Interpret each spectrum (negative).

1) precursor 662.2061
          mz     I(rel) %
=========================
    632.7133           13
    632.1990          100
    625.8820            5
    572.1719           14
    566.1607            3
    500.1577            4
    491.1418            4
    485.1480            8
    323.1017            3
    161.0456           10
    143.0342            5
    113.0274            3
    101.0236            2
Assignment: Tentative formulas, best first: C24H41NO18P- (82% of fragment height). Top candidate: [M-H]- of C24H42NO18P. If C24H41NO18P-: fragment formulas: 632.1990 C23H39NO17P-, 491.1418 C20H27O14-, 161.0456 C6H9O5-, 143.0342 C6H7O4-. RT = 500 s Collision energy 30.

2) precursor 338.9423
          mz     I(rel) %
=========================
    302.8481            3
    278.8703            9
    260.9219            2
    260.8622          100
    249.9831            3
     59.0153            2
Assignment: Reads as inorganic or metal-containing ion. The spectrum may be mixed. RT = 506 s Collision energy 30.

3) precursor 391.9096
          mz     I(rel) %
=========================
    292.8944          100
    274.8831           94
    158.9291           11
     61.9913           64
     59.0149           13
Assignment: Reads as inorganic or metal-containing ion. RT = 510 s Collision energy 30.

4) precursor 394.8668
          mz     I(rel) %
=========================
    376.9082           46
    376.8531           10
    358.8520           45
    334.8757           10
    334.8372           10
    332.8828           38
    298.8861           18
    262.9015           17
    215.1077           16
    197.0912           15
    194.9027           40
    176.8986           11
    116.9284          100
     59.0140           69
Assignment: Low-mass fragments fit 59.0140 C2H3O2-. The spectrum may be mixed. RT = 517 s Collision energy 30.

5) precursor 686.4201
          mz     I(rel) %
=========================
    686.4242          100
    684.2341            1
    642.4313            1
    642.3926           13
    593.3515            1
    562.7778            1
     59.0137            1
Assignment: Mass differences fit CO2 to 642.4313. Tentative formulas, best first: C39H61NO7P- (76% of fragment height). Top candidate: [M-H]- of C39H62NO7P. If C39H61NO7P-: peaks explained: 642.4313 C38H61NO5P-, 642.3926 C37H57NO6P-, 59.0137 C2H3O2-. RT = 529 s Collision energy 30.

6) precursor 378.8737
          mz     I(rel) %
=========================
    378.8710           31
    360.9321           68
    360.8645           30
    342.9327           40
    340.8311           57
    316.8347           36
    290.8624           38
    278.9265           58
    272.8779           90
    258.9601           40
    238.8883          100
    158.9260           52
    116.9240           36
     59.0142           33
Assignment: Mass differences fit H2O to 360.8645. Low-mass fragments fit 59.0142 C2H3O2-. The spectrum may be mixed. RT = 541 s Collision energy 30.

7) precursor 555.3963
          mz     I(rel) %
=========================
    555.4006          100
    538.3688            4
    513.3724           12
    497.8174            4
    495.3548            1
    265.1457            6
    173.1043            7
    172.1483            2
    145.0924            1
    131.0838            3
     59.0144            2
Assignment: Mass differences fit NH3 to 538.3688. Low-mass fragments fit 59.0144 C2H3O2-. RT = 542 s Collision energy 30.

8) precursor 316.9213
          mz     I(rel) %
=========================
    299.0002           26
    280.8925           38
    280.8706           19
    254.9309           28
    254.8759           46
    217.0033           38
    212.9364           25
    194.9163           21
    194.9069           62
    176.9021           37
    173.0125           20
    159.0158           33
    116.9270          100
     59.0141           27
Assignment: C7H8ClO6P2S-; most likely C7H9ClO6P2S as [M-H]-. No structure assigned. Some main peaks are unassigned, so the spectrum may be mixed. The spectrum may be mixed. RT = 549 s Collision energy 30.

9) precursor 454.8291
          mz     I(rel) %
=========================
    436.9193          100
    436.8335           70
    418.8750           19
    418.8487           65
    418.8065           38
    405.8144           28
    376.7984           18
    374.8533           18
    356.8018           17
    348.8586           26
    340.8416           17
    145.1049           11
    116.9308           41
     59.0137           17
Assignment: Mass differences fit 2 H2O to 418.8065. Low-mass fragments fit 59.0137 C2H3O2-. The spectrum may be mixed. RT = 571 s Collision energy 30.

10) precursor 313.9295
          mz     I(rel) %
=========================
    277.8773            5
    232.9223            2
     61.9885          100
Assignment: Reads as inorganic or metal-containing ion. RT = 583 s Collision energy 30.

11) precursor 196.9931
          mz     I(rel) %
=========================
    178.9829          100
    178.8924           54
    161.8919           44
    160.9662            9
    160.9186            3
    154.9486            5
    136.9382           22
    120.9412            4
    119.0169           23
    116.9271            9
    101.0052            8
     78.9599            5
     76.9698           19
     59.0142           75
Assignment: Reads as inorganic or metal-containing ion. RT = 583 s Collision energy 30.

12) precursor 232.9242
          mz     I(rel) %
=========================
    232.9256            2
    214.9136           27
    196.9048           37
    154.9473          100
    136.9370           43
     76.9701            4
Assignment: Reads as inorganic or metal-containing ion. RT = 584 s Collision energy 30.

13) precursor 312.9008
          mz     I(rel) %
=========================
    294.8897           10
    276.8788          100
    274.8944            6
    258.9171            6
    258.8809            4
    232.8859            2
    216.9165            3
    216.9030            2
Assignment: Reads as inorganic or metal-containing ion. RT = 586 s Collision energy 30.

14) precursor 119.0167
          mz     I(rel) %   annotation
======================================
     76.9694            7 CHO2S- (loss of C3H6)
     59.0146          100 C2H3O2- (loss of C2H4S)
Assignment: C4H7O2S-; most likely C4H8O2S as [M-H]-. No structure assigned. RT = 586 s Collision energy 30.
Candidates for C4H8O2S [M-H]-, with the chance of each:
3-(Methylthio)propionic acid, CSCCC(=O)O, p=31%
2-sulfanylethyl acetate, CC(=O)OCCS, p=3%
other, p=66%

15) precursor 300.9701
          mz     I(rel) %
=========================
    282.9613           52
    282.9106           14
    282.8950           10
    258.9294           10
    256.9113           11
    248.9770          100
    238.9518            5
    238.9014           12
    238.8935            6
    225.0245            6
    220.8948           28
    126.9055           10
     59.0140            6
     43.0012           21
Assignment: Reads as inorganic or metal-containing ion. RT = 587 s Collision energy 30.

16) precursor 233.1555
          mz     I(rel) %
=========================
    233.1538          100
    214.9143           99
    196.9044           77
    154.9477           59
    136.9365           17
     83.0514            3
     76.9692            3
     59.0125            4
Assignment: Reads as inorganic or metal-containing ion. The spectrum may be mixed. RT = 598 s Collision energy 30.

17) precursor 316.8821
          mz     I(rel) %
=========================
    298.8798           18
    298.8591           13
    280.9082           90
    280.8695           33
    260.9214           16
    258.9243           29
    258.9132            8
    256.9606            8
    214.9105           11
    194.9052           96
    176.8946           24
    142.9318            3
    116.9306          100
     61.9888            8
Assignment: Reads as inorganic or metal-containing ion. A better scan would help confirm this. RT = 604 s Collision energy 30.

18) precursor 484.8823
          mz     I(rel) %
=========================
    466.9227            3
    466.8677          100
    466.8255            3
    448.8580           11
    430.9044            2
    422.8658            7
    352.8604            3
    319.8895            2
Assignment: Reads as inorganic or metal-containing ion. RT = 616 s Collision energy 30.

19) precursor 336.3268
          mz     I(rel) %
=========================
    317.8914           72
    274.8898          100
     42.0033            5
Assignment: Ion formula probably C22H42NO-. Some main peaks are unassigned, so the spectrum may be mixed. The spectrum may be mixed. RT = 618 s Collision energy 30.

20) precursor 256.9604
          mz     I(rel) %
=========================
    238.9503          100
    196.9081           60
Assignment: Reads as inorganic or metal-containing ion. A better scan would help confirm this. The spectrum may be mixed. RT = 619 s Collision energy 30.

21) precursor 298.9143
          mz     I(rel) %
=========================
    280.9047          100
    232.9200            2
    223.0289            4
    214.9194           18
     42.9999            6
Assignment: Reads as inorganic or metal-containing ion. A better scan would help confirm this. RT = 621 s Collision energy 30.

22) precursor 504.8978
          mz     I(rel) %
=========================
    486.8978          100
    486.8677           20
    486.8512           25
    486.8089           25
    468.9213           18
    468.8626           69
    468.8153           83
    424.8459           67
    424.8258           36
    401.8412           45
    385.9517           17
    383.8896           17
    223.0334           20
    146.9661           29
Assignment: No confident match or formula. The spectrum may be mixed. RT = 623 s Collision energy 30.

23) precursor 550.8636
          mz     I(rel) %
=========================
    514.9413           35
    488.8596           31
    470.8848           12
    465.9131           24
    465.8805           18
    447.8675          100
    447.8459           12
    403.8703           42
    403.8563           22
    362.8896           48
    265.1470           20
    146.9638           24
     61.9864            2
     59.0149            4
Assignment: Reads as inorganic or metal-containing ion. A better scan would help confirm this. RT = 625 s Collision energy 30.

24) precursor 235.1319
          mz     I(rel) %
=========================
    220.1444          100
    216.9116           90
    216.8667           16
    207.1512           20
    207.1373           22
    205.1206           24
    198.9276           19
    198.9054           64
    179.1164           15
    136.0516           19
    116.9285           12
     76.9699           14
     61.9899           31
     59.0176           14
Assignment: Not annotated. The spectrum may be mixed. RT = 634 s Collision energy 30.

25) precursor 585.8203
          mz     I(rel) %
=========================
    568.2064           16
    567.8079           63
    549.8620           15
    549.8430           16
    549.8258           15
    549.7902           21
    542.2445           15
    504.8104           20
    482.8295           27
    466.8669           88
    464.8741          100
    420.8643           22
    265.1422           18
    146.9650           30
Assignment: Mass differences fit H2O to 567.8079. The spectrum may be mixed. RT = 637 s Collision energy 30.

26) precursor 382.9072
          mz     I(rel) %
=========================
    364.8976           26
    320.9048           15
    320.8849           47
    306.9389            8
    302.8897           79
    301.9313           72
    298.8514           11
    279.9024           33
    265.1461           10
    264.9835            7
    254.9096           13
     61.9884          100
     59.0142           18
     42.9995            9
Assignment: Mass differences fit H2O to 364.8976. Low-mass fragments fit 59.0142 C2H3O2-. RT = 639 s Collision energy 30.

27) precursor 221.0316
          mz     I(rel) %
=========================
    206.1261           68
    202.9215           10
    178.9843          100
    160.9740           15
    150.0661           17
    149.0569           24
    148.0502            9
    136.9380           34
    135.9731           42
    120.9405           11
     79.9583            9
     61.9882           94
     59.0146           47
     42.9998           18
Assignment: Mass differences fit C3H6 to 178.9843. Low-mass fragments fit 59.0146 C2H3O2-. The spectrum may be mixed. RT = 651 s Collision energy 30.

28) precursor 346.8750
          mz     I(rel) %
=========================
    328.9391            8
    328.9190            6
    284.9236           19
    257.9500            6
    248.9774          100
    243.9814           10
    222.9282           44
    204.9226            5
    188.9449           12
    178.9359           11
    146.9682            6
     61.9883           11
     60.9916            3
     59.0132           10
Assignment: Reads as inorganic or metal-containing ion. RT = 654 s Collision energy 30.

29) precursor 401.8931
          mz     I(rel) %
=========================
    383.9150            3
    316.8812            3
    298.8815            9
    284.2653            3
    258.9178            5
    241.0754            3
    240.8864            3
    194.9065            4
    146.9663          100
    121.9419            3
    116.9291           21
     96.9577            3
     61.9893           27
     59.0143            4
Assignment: Reads as inorganic or metal-containing ion. RT = 656 s Collision energy 30.

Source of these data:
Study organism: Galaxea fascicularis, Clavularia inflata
Instrument: ABI Sciex 6600 TripleTOF
Material: whole coral holobiont
Method: HILIC, negative mode
Time: 72 h
Treatment: control (27 °C)
This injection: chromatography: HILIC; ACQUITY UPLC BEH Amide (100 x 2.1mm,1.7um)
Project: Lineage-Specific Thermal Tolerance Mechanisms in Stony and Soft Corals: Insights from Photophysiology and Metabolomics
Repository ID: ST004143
